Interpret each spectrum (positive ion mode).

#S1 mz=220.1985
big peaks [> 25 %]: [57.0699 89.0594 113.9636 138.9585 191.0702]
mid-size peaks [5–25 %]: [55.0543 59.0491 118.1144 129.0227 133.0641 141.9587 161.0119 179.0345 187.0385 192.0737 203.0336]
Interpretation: No annotation. Retention time: 882 s.

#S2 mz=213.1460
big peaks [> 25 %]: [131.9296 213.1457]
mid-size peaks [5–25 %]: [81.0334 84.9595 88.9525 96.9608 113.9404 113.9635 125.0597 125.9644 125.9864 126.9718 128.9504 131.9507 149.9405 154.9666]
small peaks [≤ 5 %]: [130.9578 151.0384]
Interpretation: The ion is C10H22NaO3+. This ion alone may not settle the call. Some main peaks are unassigned, so the spectrum may be mixed. Retention time: 888 s.

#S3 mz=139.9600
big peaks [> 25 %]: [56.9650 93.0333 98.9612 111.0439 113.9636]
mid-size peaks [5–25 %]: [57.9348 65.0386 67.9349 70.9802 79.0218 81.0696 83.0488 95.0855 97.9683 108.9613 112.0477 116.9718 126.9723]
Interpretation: Likely inorganic or metal-containing ion. Retention time: 895 s.

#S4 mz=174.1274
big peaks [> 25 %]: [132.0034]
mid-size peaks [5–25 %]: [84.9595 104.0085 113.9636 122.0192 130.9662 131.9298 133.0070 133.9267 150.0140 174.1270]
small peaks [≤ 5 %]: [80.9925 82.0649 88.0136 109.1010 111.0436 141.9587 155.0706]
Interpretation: Tentative composition C12H16N+. This spectrum alone may not be enough to confirm it. Some main peaks are unassigned, so the spectrum may be mixed. Retention time: 894 s.

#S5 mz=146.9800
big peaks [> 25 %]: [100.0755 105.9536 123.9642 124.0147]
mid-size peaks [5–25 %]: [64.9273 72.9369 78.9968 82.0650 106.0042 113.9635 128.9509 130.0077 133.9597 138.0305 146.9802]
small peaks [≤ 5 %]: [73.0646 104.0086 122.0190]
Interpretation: Likely inorganic or metal-containing ion. This scan alone may not settle the call. Retention time: 887 s.

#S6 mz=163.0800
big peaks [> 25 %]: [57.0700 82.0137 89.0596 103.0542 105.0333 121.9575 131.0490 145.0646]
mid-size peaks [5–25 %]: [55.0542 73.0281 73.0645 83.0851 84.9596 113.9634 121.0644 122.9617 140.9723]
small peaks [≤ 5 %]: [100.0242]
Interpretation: Fragments with one fitting formula: 89.0596 C4H9O2+, 83.0851 C6H11+, 73.0281 C3H5O2+, 57.0700 C4H9+, 55.0542 C4H7+. Retention time: 889 s.

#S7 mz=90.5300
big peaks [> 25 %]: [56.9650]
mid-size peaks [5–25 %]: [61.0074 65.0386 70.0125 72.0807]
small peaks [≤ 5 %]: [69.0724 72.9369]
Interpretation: No annotation. Retention time: 888 s.

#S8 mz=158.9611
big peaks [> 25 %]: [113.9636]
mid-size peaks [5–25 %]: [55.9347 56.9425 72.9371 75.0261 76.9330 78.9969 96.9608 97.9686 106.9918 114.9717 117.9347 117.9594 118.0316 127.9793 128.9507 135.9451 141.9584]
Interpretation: Likely inorganic or metal-containing ion. Retention time: 887 s.

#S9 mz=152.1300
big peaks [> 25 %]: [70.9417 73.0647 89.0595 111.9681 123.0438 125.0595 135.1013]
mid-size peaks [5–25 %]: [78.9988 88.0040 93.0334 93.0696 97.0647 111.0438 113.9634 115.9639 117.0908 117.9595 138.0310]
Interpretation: Not annotated. Retention time: 889 s.

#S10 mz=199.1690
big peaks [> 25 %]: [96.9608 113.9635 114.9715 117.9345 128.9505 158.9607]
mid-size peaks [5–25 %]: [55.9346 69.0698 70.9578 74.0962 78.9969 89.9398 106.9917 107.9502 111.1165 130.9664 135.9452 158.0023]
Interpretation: Tentative composition C12H23O2+. Some main peaks are unassigned, so the spectrum may be mixed. Retention time: 893 s.

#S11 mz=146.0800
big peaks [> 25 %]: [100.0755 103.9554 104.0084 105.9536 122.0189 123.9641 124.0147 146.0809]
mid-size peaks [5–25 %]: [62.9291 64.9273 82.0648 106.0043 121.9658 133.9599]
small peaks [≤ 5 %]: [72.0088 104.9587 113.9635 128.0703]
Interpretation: Ion C6H12NO3+, likely [M+H]+ of C6H11NO3; structure open. Some main peaks are unassigned, so the spectrum may be mixed. Retention time: 884 s.

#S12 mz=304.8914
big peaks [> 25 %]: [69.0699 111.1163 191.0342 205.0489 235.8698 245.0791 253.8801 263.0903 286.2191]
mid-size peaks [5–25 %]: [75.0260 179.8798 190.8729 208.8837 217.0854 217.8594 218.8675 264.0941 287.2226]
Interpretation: Likely inorganic or metal-containing ion. Retention time: 881 s.

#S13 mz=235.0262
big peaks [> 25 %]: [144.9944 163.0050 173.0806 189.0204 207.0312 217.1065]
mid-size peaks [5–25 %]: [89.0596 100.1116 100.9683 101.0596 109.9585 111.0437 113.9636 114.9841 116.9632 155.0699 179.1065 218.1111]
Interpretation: Likely iron adduct ion: FeC7H15O5+. Retention time: 881 s.

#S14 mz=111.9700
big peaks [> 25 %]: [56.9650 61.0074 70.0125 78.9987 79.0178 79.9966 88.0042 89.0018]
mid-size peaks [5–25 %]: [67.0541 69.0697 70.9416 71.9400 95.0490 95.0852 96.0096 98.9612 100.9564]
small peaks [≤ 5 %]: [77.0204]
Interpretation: Unassigned. Retention time: 895 s.

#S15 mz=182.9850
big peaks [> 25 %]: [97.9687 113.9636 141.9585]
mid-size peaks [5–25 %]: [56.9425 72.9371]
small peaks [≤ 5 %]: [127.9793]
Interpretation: Likely inorganic or metal-containing ion. Retention time: 886 s.

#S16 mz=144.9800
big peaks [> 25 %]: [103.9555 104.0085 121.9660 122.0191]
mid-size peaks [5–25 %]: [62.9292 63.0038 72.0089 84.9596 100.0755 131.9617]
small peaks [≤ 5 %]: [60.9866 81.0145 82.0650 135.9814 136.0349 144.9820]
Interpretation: Likely inorganic or metal-containing ion. This scan alone may not settle the call. Retention time: 882 s.

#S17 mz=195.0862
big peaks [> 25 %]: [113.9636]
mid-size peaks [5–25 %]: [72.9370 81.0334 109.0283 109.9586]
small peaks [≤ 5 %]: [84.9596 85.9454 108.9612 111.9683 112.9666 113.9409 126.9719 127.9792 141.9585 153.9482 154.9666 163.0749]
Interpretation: The ion is C7H15O6+. Some main peaks are unassigned, so the spectrum may be mixed. Retention time: 881 s.

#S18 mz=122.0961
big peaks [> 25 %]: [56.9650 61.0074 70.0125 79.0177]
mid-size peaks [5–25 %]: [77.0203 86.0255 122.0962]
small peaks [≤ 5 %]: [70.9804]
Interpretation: Tentative composition C8H12N+. This spectrum alone may not be enough to confirm it. Some main peaks are unassigned, so the spectrum may be mixed. Retention time: 890 s.

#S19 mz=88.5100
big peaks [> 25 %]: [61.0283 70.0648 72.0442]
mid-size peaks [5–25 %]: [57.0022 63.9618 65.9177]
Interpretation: Unassigned. Retention time: 889 s.

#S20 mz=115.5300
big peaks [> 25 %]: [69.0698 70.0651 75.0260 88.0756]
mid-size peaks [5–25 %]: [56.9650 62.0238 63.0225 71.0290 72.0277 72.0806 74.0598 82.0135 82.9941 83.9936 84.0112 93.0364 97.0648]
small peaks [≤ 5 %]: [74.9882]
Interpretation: No confident match or formula. Retention time: 884 s.

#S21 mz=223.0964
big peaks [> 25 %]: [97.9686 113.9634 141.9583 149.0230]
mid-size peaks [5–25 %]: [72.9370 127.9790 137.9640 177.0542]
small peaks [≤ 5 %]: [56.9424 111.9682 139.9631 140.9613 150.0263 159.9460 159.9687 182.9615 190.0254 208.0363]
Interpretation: The ion is C12H15O4+. Some main peaks are unassigned, so the spectrum may be mixed. Retention time: 892 s.

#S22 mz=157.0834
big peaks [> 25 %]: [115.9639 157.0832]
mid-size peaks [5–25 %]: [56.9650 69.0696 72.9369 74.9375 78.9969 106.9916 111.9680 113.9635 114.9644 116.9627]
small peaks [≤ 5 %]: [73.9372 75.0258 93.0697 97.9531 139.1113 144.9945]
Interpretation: Tentative composition C6H14NaO3+. This ion alone may not settle the call. Some main peaks are unassigned, so the spectrum may be mixed. Retention time: 887 s.

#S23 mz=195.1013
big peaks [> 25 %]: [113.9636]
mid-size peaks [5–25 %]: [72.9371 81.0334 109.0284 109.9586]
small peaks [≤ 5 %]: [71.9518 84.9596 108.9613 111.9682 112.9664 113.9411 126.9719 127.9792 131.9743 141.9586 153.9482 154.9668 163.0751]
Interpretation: Ion C11H15O3+, likely [M+H]+ of C11H14O3; structure open. Some main peaks are unassigned, so the spectrum may be mixed. Retention time: 896 s.

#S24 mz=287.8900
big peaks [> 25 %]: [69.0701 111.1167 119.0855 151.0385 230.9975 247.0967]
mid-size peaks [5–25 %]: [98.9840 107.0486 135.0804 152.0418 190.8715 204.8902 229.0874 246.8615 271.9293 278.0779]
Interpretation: Fragments with one fitting formula: 69.0701 C5H9+. Retention time: 880 s.

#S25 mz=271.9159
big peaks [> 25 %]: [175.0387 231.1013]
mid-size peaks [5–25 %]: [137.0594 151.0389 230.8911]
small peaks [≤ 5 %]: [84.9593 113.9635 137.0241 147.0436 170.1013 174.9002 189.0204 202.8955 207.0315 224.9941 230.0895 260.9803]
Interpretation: Likely inorganic or metal-containing ion. This scan alone may not settle the call. Retention time: 890 s.

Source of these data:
The study covers: Bacteria, Fungi
Acquired on: Q Exactive Plus
Preparation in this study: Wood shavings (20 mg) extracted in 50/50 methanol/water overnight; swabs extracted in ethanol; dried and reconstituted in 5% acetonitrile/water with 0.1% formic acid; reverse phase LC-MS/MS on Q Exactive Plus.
Extract: 50% methanol soak
Method: reverse phase LC-MS/MS, Q Exactive Plus
Material: wood shavings extract
Title: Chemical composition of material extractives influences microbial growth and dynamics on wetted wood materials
Tags: metabolomics, built environment, wood
MassIVE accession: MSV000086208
